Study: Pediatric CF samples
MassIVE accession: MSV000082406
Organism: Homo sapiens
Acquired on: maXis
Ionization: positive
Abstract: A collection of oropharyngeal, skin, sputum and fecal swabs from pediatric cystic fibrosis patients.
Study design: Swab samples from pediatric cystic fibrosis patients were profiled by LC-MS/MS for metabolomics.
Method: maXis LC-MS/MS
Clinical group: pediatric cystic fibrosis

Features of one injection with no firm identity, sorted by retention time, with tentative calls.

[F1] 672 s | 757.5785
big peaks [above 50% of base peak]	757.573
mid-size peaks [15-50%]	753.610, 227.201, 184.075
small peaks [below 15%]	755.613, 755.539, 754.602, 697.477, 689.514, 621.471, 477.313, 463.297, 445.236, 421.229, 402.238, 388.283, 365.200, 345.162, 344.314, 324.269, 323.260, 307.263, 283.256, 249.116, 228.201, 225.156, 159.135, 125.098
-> Precursor loses C5H8 to 689.514. No confident formula. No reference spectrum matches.

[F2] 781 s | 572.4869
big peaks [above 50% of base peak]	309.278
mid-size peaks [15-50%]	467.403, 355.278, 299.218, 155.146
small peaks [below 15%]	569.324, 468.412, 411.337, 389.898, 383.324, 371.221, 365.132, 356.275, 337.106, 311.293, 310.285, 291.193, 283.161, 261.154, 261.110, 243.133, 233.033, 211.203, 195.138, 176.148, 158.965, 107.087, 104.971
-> Ion formula probably C33H66NO6+.

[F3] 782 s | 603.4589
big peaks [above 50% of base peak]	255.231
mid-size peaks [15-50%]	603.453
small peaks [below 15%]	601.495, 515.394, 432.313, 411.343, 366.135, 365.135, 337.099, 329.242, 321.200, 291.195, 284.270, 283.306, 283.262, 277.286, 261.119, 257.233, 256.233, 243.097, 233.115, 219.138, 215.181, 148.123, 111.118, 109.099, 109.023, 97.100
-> Ion formula probably C37H63O6+. (p = 0.57).
Peak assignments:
- 255.231 = C16H31O2+
- 283.262 = C18H35O2+
- 291.195 = C18H27O3+

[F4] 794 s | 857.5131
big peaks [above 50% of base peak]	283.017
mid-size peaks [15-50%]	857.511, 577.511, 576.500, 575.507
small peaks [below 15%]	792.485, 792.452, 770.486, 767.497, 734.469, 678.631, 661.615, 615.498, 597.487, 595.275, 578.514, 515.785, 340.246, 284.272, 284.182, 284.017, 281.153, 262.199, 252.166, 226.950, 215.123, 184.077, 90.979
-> Probably PI 34:2, C43H79O13P, as [M+Na]+. (p = 0.88).
Peak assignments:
- 90.979 = C3NaO2+
- 281.153 = C19H21O2+
- 283.017 = C6H13NaO9P+
- 857.511 = C43H79NaO13P+ precursor
